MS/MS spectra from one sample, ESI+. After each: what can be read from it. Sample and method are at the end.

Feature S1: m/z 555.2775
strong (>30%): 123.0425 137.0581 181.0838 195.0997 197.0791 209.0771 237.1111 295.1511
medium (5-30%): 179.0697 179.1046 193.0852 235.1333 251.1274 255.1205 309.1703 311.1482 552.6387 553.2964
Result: Ranked ion formulas (unconfirmed): C26H44NaO11+ (91% of fragment height). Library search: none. It comes off at 706 s.

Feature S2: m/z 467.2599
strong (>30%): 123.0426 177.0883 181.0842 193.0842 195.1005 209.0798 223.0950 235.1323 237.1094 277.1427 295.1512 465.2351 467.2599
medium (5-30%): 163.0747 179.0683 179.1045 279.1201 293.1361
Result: Ranked ion formulas (unconfirmed): C23H40NaO8+ (95% of fragment height). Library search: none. It comes off at 721 s.

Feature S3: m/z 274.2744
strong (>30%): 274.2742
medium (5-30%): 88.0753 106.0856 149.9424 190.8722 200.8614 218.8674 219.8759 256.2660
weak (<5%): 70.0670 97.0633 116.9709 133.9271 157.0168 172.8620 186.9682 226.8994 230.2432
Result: The ion is C16H36NO2+. It comes off at 732 s.

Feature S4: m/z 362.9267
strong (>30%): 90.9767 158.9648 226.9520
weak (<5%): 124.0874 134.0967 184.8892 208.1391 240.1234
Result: Likely inorganic or metal-containing ion. (p = 0.80). It comes off at 730 s.

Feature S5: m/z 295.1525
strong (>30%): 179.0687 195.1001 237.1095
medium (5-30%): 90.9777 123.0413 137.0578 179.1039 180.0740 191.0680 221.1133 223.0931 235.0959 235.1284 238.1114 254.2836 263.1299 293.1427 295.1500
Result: Tentative composition C14H24NaO5+. (p = 0.80). It comes off at 720 s.
Assigned peaks: 235.0959: C11H16NaO4+ loss of C3H8O | 221.1133: C11H18NaO3+ loss of C3H6O2 | 191.0680: C9H12NaO3+ loss of C5H12O2
Structure candidates for C14H24O5 [M+Na]+, most likely first: 1,2-bis[(4S)-2,2-dimethyl-1,3-dioxolan-4-yl]but-3-en-2-ol, C=CC(O)(CC1COC(C)(C)O1)C1COC(C)(C)O1, p=16% | none of these, p=84%

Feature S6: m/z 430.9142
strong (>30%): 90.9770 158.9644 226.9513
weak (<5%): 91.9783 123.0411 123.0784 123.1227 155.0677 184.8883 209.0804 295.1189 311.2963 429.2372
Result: Likely inorganic or metal-containing ion. (p = 0.80). It comes off at 729 s.

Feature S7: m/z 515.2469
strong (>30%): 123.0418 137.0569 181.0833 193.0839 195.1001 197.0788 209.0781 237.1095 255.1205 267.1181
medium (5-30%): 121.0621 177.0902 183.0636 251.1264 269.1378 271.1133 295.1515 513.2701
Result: Tentative composition C21H35N6O9+. This spectrum alone may not be enough to confirm it. (p = 0.60). It comes off at 706 s.

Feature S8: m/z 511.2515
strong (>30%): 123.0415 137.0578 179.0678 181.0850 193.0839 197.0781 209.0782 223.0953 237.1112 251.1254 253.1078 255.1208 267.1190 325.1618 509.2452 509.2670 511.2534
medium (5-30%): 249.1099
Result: Tentative composition C22H35N6O8+. This spectrum alone may not be enough to confirm it. (p = 0.67). It comes off at 707 s.
Structure candidates for C22H34N6O8 [M+H]+, most likely first: CC(NC(=O)C1CCCN1C(=O)CNC(=O)C1CC(O)CN1C(=O)C1CCCN1C(=O)CN)C(=O)O, p=45% | none of these, p=55%

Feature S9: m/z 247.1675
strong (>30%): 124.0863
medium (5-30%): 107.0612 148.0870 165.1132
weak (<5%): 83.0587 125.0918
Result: Tentative composition C12H19N6+. (p = 0.74). It comes off at 715 s.
Assigned peaks: 165.1132: C8H13N4+ loss of C4H6N2 | 148.0870: C8H10N3+ loss of C4H9N3 | 124.0863: C6H10N3+ loss of C6H9N3 | 107.0612: C6H7N2+ loss of C6H12N4

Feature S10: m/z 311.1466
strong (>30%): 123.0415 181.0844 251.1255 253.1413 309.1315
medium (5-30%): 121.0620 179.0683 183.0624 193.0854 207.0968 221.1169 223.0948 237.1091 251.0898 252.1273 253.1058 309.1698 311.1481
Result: Ion C14H24NaO6+, likely [M+Na]+ of C14H24O6; structure open. A better scan would help confirm this. (p = 0.73). It comes off at 716 s.
Assigned peaks: 251.0898: C11H16NaO5+ loss of C3H8O | 221.1169: C13H17O3+ loss of CH7NaO3

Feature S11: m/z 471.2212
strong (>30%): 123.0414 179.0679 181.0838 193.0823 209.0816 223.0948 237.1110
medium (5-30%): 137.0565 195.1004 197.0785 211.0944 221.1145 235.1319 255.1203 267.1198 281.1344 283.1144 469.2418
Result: Ranked ion formulas (unconfirmed): C21H36NaO10+ (96% of fragment height). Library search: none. It comes off at 719 s.

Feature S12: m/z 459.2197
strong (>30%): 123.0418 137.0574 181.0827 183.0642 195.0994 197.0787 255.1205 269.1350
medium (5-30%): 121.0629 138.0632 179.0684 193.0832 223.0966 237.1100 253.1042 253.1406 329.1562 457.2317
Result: Tentative composition C20H36NaO10+. This ion alone may not settle the call. (p = 0.64). It comes off at 717 s.
Assigned peaks: 329.1562: C14H26NaO7+ loss of C6H10O3 | 269.1350: C12H22NaO5+ loss of C8H14O5 | 253.1042: C11H18NaO5+

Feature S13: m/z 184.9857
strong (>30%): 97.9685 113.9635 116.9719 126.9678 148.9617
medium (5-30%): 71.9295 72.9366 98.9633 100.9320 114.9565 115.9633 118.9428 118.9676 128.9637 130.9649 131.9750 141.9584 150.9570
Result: Likely inorganic or metal-containing ion. (p = 0.80). It comes off at 734 s.

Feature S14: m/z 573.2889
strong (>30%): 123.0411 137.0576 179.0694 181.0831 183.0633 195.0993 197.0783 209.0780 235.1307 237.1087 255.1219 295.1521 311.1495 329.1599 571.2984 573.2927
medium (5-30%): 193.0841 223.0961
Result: Ranked ion formulas (unconfirmed): C26H46NaO12+ (96% of fragment height). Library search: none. It comes off at 711 s.

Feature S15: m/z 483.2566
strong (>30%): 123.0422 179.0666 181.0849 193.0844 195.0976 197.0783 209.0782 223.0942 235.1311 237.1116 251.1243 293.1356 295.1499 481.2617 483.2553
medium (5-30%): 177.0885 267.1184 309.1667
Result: Ranked ion formulas (unconfirmed): C23H40NaO9+ (90% of fragment height). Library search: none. It comes off at 724 s.

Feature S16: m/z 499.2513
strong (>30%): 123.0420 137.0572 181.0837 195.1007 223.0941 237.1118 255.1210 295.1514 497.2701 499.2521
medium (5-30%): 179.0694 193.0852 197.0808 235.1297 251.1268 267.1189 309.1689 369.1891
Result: Tentative composition C23H40NaO10+. A better scan would help confirm this. (p = 0.73). It comes off at 711 s.

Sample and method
Mass spectrometer: maXis
Run details: method: C18 UHPLC, Bruker maXis QTOF, positive mode; run type: blank
Study: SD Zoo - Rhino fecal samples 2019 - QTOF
